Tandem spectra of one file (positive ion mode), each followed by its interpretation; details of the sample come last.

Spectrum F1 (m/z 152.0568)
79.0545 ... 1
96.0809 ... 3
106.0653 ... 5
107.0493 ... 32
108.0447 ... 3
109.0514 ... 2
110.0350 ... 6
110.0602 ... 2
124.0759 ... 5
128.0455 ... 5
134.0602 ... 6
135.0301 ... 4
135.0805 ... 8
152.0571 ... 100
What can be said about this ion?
The ion is C5H6N5O+. Retention 2.9 min.

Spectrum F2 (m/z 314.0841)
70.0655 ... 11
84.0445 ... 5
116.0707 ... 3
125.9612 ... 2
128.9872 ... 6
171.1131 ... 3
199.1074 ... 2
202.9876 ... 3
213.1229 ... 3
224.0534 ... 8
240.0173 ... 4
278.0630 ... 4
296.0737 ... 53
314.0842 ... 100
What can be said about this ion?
Best ion formula, uncertain: C11H17NNaO8+. This ion alone may not settle the call. Retention 2.9 min.
Annotated peaks: 314.0842 = C11H17NNaO8+ precursor; 296.0737 = C11H15NNaO7+; 224.0534 = C8H11NNaO5+; 116.0707 = C5H10NO2+; 84.0445 = C4H6NO+; 70.0655 = C4H8N+

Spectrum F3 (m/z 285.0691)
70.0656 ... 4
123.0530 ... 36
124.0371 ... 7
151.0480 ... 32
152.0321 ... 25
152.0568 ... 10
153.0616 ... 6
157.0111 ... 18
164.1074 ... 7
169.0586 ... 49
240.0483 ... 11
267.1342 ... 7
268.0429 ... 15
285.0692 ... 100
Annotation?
Best ion formula, uncertain: C9H14N2NaO7+. Retention 3.0 min.
Annotated peaks: 285.0692 = C9H14N2NaO7+ precursor; 268.0429 = C9H11NNaO7+; 240.0483 = C8H11NNaO6+; 169.0586 = C5H10N2NaO3+; 157.0111 = C4H6NaO5+; 152.0321 = C5H7NNaO3+; 151.0480 = C5H8N2NaO2+; 124.0371 = C4H7NNaO2+; 123.0530 = C4H8N2NaO+; 70.0656 = C4H8N+
Candidates for C9H14N2O7 [M+Na]+, with the chance of each: NC(=O)CCC(NC(=O)C(O)CC(=O)O)C(=O)O (in silico): 0.09; NC(=O)CCC(NC(=O)CC(O)C(=O)O)C(=O)O (in silico): 0.05; other: 0.86

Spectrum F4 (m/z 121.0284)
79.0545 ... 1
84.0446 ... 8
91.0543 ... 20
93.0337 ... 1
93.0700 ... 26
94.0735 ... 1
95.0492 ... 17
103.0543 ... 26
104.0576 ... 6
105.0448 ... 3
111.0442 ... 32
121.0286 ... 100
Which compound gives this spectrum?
The ion is C7H5O2+. Retention 3.0 min.

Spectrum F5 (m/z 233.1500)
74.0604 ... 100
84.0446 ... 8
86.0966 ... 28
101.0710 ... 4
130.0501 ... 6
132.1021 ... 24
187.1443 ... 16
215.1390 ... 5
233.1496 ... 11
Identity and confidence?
C10H21N2O4+; most likely C10H20N2O4 as [M+H]+. No structure assigned. Likely class: Carboxylic acids and derivatives. Retention 3.0 min.
Annotated peaks: 233.1496 = C10H21N2O4+ precursor; 215.1390 = C10H19N2O3+; 187.1443 = C9H19N2O2+; 132.1021 = C6H14NO2+; 130.0501 = C5H8NO3+; 86.0966 = C5H12N+; 84.0446 = C4H6NO+; 74.0604 = C3H8NO+
Candidates for C10H20N2O4 [M+H]+, with the chance of each: Threonylleucine, CC(C)CC(NC(=O)C(N)C(C)O)C(=O)O: 0.30; Thr-Ile, CCC(C)C(NC(=O)C(N)C(C)O)C(=O)O: 0.10; other: 0.60

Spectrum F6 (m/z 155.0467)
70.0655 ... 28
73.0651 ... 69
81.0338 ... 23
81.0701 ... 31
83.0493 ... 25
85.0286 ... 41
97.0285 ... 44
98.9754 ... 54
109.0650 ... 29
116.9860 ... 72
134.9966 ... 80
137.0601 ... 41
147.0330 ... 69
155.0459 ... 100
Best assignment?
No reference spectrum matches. Formula: undetermined. Low-mass fragments fit 97.0285 C5H5O2+, 85.0286 C4H5O2+, 83.0493 C5H7O+, 81.0338 C5H5O+, 73.0651 C4H9O+. Retention 3.1 min.

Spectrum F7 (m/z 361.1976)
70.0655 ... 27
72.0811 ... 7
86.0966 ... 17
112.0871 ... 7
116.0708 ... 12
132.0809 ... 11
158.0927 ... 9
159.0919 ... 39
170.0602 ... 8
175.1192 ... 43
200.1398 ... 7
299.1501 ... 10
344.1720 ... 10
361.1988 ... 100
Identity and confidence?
Tentatively tryptophylarginine, NC(N)=NCCCC(NC(=O)C(N)Cc1c[nH]c2ccccc12)C(=O)O or a related isomer (C17H24N6O3, [M+H]+). Retention 3.1 min.
Annotated peaks: 361.1988 = C17H25N6O3+ precursor; 344.1720 = C17H22N5O3+; 299.1501 = C16H19N4O2+; 200.1398 = C9H18N3O2+; 175.1192 = C6H15N4O2+; 170.0602 = C11H8NO+; 159.0919 = C10H11N2+; 158.0927 = C6H12N3O2+; 132.0809 = C9H10N+; 116.0708 = C5H10NO2+; 112.0871 = C5H10N3+; 86.0966 = C5H12N+; 72.0811 = C4H10N+; 70.0655 = C4H8N+
Candidates for C17H24N6O3 [M+H]+, with the chance of each: tryptophylarginine, NC(N)=NCCCC(NC(=O)C(N)Cc1c[nH]c2ccccc12)C(=O)O: 0.56; N=C(N)NCCCC(N)C(=O)NC(Cc1c[nH]c2ccccc12)C(=O)O: 0.10; other: 0.34

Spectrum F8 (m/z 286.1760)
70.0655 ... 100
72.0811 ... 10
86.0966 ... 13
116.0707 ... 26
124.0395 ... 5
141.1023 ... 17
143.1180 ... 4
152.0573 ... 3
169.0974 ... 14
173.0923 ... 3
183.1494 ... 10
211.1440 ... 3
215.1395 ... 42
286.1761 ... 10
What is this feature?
Tentatively Ala-Pro-Val, CC(N)C(=O)N1CCCC1C(=O)NC(C(=O)O)C(C)C or a related isomer (C13H23N3O4, [M+H]+). Retention 3.2 min.
Annotated peaks: 286.1761 = C13H24N3O4+ precursor; 215.1395 = C10H19N2O3+; 183.1494 = C10H19N2O+; 169.0974 = C8H13N2O2+; 143.1180 = C7H15N2O+; 141.1023 = C7H13N2O+; 124.0395 = C6H6NO2+; 116.0707 = C5H10NO2+; 86.0966 = C5H12N+; 72.0811 = C4H10N+; 70.0655 = C4H8N+
Candidates for C13H23N3O4 [M+H]+, with the chance of each: Ala-Pro-Val, CC(N)C(=O)N1CCCC1C(=O)NC(C(=O)O)C(C)C: 0.63; other: 0.37

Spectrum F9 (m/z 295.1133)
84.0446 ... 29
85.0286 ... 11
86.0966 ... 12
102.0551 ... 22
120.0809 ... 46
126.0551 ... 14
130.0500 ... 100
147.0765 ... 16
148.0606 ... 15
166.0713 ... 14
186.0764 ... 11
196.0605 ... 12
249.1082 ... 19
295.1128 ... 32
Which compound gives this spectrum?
Best ion formula, uncertain: C10H19N2O8+. Retention 3.2 min.
Annotated peaks: 295.1128 = C10H19N2O8+ precursor; 249.1082 = C9H17N2O6+; 196.0605 = C9H10NO4+; 186.0764 = C8H12NO4+; 166.0713 = C5H12NO5+; 148.0606 = C5H10NO4+; 147.0765 = C5H11N2O3+; 130.0500 = C5H8NO3+; 126.0551 = C6H8NO2+; 120.0809 = C8H10N+; 102.0551 = C4H8NO2+; 86.0966 = C5H12N+; 85.0286 = C4H5O2+; 84.0446 = C4H6NO+

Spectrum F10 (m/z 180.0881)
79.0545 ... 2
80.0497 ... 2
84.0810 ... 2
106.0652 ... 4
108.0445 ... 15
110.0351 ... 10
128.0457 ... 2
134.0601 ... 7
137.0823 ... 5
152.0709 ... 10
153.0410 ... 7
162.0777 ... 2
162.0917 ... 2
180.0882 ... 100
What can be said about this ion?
Tentatively CN(C)c1nc2nc[nH]c2c(=O)[nH]1 or a related isomer (C7H9N5O, [M+H]+). Retention 3.2 min.
Annotated peaks: 180.0882 = C7H10N5O+ precursor; 162.0777 = C7H8N5+; 137.0823 = C6H9N4+; 110.0351 = C4H4N3O+; 84.0810 = C5H10N+; 80.0497 = C5H6N+
Candidates for C7H9N5O [M+H]+, with the chance of each: CN(C)c1nc2nc[nH]c2c(=O)[nH]1: 0.42; other: 0.58

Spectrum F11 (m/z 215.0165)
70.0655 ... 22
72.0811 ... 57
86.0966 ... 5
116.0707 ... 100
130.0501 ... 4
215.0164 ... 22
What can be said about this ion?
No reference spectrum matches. Formula: undetermined. Retention 3.3 min.

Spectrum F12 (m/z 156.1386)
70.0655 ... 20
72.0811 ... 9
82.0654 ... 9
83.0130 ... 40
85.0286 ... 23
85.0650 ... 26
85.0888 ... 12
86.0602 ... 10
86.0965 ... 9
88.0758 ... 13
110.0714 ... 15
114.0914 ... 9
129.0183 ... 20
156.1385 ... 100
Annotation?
Best ion formula, uncertain: C9H18NO+. Retention 3.3 min.
Annotated peaks: 156.1385 = C9H18NO+ precursor; 114.0914 = C6H12NO+; 88.0758 = C4H10NO+; 86.0965 = C5H12N+; 86.0602 = C4H8NO+; 85.0650 = C5H9O+; 82.0654 = C5H8N+; 72.0811 = C4H10N+; 70.0655 = C4H8N+

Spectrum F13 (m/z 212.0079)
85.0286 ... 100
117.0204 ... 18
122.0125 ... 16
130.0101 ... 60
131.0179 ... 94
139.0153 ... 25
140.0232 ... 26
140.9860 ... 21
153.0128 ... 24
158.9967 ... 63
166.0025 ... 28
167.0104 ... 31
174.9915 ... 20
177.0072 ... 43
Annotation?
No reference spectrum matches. Formula: undetermined. Losses from the precursor: CH2O2 to 166.0025. Retention 3.3 min.

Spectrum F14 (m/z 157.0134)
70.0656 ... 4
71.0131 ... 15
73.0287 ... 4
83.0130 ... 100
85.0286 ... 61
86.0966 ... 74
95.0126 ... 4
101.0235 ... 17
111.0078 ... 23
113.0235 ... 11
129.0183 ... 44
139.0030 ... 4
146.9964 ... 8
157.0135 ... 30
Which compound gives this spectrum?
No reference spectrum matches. Formula: undetermined. Losses from the precursor: CO to 129.0183, CH2O2 to 111.0078, C2H2O3 to 83.0130, C3H2O3 to 71.0131. Low-mass fragments fit 113.0235 C5H5O3+, 111.0078 C5H3O3+, 101.0235 C4H5O3+, 85.0286 C4H5O2+, 83.0130 C4H3O2+, 71.0131 C3H3O2+. Retention 3.3 min.

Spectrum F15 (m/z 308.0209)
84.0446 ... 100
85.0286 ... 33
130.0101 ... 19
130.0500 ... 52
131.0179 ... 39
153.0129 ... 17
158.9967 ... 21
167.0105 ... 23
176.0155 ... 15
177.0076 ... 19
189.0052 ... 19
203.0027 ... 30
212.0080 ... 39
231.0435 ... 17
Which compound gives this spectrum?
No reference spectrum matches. Formula: undetermined. Low-mass fragments fit 85.0286 C4H5O2+, 84.0446 C4H6NO+. Often a marker: 84.0446 (glutamate or glutamine fragment); isomers are possible. Retention 3.4 min.

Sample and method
Organism: Solanum lycopersicum
Instrument: Q Exactive
This injection: material: Mesocarp; method: Scherzo column, positive ESI, Q Exactive; extract: methanol-water (1:1)
Title: Tomato Endophyte Positive Mode
